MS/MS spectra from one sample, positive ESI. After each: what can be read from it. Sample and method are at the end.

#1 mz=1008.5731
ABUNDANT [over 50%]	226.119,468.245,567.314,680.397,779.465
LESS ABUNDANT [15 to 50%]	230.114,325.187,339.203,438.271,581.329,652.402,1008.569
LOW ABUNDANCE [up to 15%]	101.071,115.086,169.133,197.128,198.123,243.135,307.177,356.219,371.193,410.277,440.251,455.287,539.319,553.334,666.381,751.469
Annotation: Tentatively CCC(C)C(NC(=O)C(CCC(=O)O)NC(=O)C(CC(C)C)NC(=O)C(CCC(N)=O)NC(=O)C1CCCN1C(=O)C(N)C(C)C)C(=O)NC(C(=O)N1CCCC1C(=O)NC(CC(N)=O)C(=O)O)C(C)C or a related isomer (C46H77N11O14, [M+H]+). RT = 4.5 min.
Annotated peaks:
101.071 C4H9N2O+
115.086 C5H11N2O+
169.133 C9H17N2O+
197.128 C10H17N2O2+
198.123 C9H16N3O2+
226.119 C10H16N3O3+
230.114 C9H16N3O4+
243.135 C12H15N6+
1008.569 precursor
Structure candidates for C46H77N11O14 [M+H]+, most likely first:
CCC(C)C(NC(=O)C(CCC(=O)O)NC(=O)C(CC(C)C)NC(=O)C(CCC(N)=O)NC(=O)C1CCCN1C(=O)C(N)C(C)C)C(=O)NC(C(=O)N1CCCC1C(=O)NC(CC(N)=O)C(=O)O)C(C)C (0.18)
not listed (0.82)

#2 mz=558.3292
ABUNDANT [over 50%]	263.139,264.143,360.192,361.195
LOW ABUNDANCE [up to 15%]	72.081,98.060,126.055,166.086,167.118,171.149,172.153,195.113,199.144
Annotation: [M+H]+ of C29H43N5O6; probably CC(C)C(N)C(=O)NC(C(=O)N1CCCC1C(=O)N1CCCC1C(=O)NC(Cc1ccccc1)C(=O)O)C(C)C or a near isomer. RT = 4.5 min.
Annotated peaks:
72.081 C4H10N+
98.060 C5H8NO+
126.055 C6H8NO2+
171.149 C9H19N2O+
263.139 C14H19N2O3+
360.192 C19H26N3O4+
361.195 C14H27N5O6+•
Structure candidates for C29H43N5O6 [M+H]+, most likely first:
CC(C)C(N)C(=O)NC(C(=O)N1CCCC1C(=O)N1CCCC1C(=O)NC(Cc1ccccc1)C(=O)O)C(C)C (0.77)
not listed (0.23)

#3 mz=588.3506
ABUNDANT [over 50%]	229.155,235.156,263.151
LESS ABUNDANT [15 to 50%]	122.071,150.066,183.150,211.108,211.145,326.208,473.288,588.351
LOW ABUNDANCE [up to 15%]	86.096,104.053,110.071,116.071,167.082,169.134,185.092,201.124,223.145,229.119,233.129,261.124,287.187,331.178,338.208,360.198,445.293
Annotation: Ion C29H46N7O6+, likely [M+H]+ of C29H45N7O6; structure open. RT = 4.4 min.
Annotated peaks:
86.096 C5H12N+
110.071 C5H8N3+
116.071 C5H10NO2+
122.071 C6H8N3+
150.066 C7H8N3O+
167.082 C8H11N2O2+
183.150 C10H19N2O+
185.092 C8H13N2O3+
201.124 C9H17N2O3+
211.108 C10H15N2O3+
211.145 C11H19N2O2+
229.155 C11H21N2O3+
233.129 C13H17N2O2+
235.156 C12H19N4O+
261.124 C14H17N2O3+
263.151 C13H19N4O2+
287.187 C16H23N4O+
360.198 C13H26N7O5+
473.288 C24H37N6O4+
588.351 precursor

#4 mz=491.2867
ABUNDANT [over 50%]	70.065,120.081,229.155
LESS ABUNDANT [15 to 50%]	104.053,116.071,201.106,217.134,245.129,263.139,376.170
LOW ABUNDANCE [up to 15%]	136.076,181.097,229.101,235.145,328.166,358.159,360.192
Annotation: Ion C25H39N4O6+, likely [M+H]+ of C25H38N4O6; structure open. RT = 4.5 min.
Annotated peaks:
70.065 C4H8N+
116.071 C5H10NO2+
120.081 C8H10N+
136.076 C8H10NO+
181.097 C9H13N2O2+
217.134 C13H17N2O+
229.101 C18H13+
229.155 C11H21N2O3+
235.145 C13H19N2O2+
245.129 C14H17N2O2+
263.139 C14H19N2O3+
328.166 C18H22N3O3+
360.192 C19H26N3O4+

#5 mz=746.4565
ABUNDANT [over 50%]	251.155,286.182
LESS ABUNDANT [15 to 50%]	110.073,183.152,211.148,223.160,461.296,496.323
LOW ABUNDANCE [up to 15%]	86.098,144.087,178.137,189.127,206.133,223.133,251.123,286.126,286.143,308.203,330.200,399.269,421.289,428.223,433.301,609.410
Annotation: Tentative composition C36H60N9O8+. RT = 4.5 min.
Annotated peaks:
189.127 C13H17O+
211.148 C16H19+
251.155 C17H19N2+
428.223 C12H30N9O8+
433.301 C20H41N4O6+

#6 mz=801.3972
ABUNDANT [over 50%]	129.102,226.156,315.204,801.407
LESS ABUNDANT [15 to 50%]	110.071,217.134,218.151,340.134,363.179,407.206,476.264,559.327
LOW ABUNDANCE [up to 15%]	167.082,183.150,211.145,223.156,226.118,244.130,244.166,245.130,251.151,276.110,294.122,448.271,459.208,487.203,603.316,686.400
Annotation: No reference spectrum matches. Formula: undetermined. Low-mass fragments fit 167.082 C8H11N2O2+, 129.102 C6H13N2O+, 110.071 C5H8N3+. Commonly read as 110.071 (histidine immonium), though other structures fit. RT = 4.5 min

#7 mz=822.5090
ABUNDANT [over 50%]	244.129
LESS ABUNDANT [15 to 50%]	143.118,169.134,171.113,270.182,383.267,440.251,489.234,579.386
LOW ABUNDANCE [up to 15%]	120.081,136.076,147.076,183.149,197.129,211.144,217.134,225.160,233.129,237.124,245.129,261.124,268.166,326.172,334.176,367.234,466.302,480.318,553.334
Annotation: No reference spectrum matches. Formula: undetermined. Low-mass fragments fit 171.113 C8H15N2O2+, 169.134 C9H17N2O+, 147.076 C5H11N2O3+, 143.118 C7H15N2O+, 136.076 C8H10NO+, 120.081 C8H10N+. RT = 4.4 min

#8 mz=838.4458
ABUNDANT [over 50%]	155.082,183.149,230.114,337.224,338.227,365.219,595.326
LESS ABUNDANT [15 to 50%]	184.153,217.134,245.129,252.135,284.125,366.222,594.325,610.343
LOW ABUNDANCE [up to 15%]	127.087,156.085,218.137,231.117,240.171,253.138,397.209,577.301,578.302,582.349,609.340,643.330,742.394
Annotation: Ion C41H60N9O10+, likely [M+H]+ of C41H59N9O10; structure open. A better scan would help confirm this. RT = 4.5 min.
Annotated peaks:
127.087 C6H11N2O+
155.082 C7H11N2O2+
183.149 C10H19N2O+
217.134 C13H17N2O+
230.114 C9H16N3O4+
240.171 C12H22N3O2+
245.129 C14H17N2O2+
252.135 C12H18N3O3+
337.224 C17H29N4O3+
338.227 C10H28N9O4+
594.325 C27H44N7O8+
610.343 C29H48N5O9+
742.394 C40H52N7O7+ (CH8N2O3 lost)

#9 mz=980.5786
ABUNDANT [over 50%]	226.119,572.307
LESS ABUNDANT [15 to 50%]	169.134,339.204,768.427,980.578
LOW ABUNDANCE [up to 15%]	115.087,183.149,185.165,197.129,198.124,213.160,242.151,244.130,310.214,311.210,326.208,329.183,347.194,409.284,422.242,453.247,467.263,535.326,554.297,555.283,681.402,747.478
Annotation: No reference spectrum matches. Formula: undetermined. Low-mass fragments fit 169.134 C9H17N2O+, 115.087 C5H11N2O+. RT = 4.4 min

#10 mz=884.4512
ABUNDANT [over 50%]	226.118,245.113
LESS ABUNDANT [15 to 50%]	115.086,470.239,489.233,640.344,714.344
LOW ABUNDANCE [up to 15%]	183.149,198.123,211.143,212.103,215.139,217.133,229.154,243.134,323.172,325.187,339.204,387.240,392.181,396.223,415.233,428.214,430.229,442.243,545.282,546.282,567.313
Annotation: Tentative composition C42H62N9O12+. Another ion of the same compound would help confirm this. RT = 4.4 min.
Annotated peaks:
115.086 C5H11N2O+
183.149 C10H19N2O+
198.123 C9H16N3O2+
211.143 C11H19N2O2+
212.103 C9H14N3O3+
215.139 C10H19N2O3+
217.133 C13H17N2O+
226.118 C10H16N3O3+
229.154 C11H21N2O3+
243.134 C11H19N2O4+
245.113 C10H17N2O5+

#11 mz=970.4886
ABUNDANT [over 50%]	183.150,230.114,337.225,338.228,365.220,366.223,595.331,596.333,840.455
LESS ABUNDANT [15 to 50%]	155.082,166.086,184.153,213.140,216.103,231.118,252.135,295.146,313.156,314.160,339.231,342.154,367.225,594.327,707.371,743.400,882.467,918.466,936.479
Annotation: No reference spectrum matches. Formula: undetermined. Low-mass fragments fit 155.082 C7H11N2O2+. RT = 4.5 min

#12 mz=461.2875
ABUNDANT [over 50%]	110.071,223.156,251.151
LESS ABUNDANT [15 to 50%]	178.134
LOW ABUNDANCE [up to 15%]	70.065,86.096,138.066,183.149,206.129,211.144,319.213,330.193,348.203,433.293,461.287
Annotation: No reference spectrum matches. Candidate ion formulas, none certain: C23H37N6O4+ 0.12. Low-mass fragments fit 110.071 C5H8N3+, 86.096 C5H12N+, 70.065 C4H8N+. Commonly read as 110.071 (histidine immonium), though other structures fit. RT = 4.5 min

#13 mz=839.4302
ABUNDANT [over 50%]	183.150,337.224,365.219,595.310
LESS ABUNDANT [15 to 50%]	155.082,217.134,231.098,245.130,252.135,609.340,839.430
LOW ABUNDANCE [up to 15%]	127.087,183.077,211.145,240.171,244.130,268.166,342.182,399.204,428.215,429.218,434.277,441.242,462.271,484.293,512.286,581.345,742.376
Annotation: Tentative composition C41H59N8O11+. RT = 4.4 min.
Annotated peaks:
127.087 C6H11N2O+
155.082 C7H11N2O2+
183.150 C10H19N2O+
211.145 C11H19N2O2+
217.134 C13H17N2O+
240.171 C12H22N3O2+
252.135 C12H18N3O3+
268.166 C13H22N3O3+
337.224 C17H29N4O3+
428.215 C18H30N5O7+
742.376 C36H52N7O10+ (C5H7NO lost)
839.430 precursor
Structure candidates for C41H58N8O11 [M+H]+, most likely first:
CCC(C)C(NC(=O)C1CCCN1C(=O)CNC(=O)C1CCCN1C(=O)C(Cc1ccccc1)NC(=O)C1CCCN1)C(=O)N1CCCC1C(=O)NC(CC(=O)O)C(=O)O (in silico) (0.13)
not listed (0.87)

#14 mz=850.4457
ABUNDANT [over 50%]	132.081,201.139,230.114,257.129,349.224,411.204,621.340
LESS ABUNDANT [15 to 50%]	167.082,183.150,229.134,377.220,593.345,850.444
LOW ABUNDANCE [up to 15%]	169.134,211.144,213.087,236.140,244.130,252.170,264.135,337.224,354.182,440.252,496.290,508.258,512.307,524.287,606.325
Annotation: Tentative composition C42H60N9O10+. RT = 4.4 min.
Annotated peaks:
132.081 C9H10N+
167.082 C8H11N2O2+
169.134 C9H17N2O+
183.150 C10H19N2O+
201.139 C13H17N2+
211.144 C11H19N2O2+
213.087 C9H13N2O4+
229.134 C14H17N2O+
236.140 C12H18N3O2+
252.170 C13H22N3O2+
257.129 C15H17N2O2+
264.135 C13H18N3O3+
354.182 C20H24N3O3+
850.444 precursor

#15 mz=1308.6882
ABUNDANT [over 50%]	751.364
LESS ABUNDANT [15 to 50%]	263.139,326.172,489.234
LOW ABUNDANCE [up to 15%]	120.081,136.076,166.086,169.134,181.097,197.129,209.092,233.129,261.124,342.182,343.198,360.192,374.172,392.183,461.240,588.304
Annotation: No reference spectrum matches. Formula: undetermined. Low-mass fragments fit 169.134 C9H17N2O+, 136.076 C8H10NO+. RT = 4.5 min

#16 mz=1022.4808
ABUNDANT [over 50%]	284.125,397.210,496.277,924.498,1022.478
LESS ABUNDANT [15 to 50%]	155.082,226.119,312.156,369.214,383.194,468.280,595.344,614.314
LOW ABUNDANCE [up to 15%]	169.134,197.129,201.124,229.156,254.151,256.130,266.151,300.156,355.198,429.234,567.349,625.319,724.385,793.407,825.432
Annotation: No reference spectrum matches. Formula: undetermined. Low-mass fragments fit 169.134 C9H17N2O+, 155.082 C7H11N2O2+. RT = 4.5 min

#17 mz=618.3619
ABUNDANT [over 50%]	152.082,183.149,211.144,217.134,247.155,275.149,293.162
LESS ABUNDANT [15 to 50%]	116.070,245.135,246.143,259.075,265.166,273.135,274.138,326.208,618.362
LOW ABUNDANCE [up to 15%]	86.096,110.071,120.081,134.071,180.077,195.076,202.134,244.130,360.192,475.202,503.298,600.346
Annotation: Tentative composition C30H48N7O7+. RT = 4.4 min.
Annotated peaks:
86.096 C5H12N+
110.071 C5H8N3+
116.070 C5H10NO2+
120.081 C8H10N+
134.071 C7H8N3+
152.082 C7H10N3O+
180.077 C8H10N3O2+
183.149 C10H19N2O+
195.076 C9H11N2O3+
202.134 C12H16N3+
211.144 C11H19N2O2+
217.134 C13H17N2O+
245.135 C8H17N6O3+
247.155 C13H19N4O+
259.075 C18H11O2+
265.166 C13H21N4O2+
273.135 C14H17N4O2+
274.138 C9H18N6O4+•
293.162 C14H21N4O3+
360.192 C19H26N3O4+
618.362 precursor

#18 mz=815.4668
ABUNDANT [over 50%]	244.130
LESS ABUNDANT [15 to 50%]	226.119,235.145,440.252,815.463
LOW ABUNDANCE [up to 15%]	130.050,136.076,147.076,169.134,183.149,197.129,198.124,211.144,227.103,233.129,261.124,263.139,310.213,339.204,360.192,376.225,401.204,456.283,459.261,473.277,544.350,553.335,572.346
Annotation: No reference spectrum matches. Formula: undetermined. Low-mass fragments fit 169.134 C9H17N2O+, 147.076 C5H11N2O3+, 136.076 C8H10NO+. RT = 4.5 min

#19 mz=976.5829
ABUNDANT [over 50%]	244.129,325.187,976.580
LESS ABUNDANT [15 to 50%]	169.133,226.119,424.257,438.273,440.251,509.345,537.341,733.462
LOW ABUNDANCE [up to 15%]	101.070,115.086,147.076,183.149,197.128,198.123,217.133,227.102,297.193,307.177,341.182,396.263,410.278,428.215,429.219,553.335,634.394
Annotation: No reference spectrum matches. Formula: undetermined. Low-mass fragments fit 147.076 C5H11N2O3+, 101.070 C4H9N2O+. RT = 4.5 min

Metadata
Organism: Escherichia coli
Mass spectrometer: Orbitrap ID-X
Method: Orbitrap ID-X LC-MS/MS
Extract: XAD resin
Medium: LB
Dataset: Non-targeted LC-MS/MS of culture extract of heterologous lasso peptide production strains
Keywords: Lasso Peptides, Heterologous Production, Natural Products
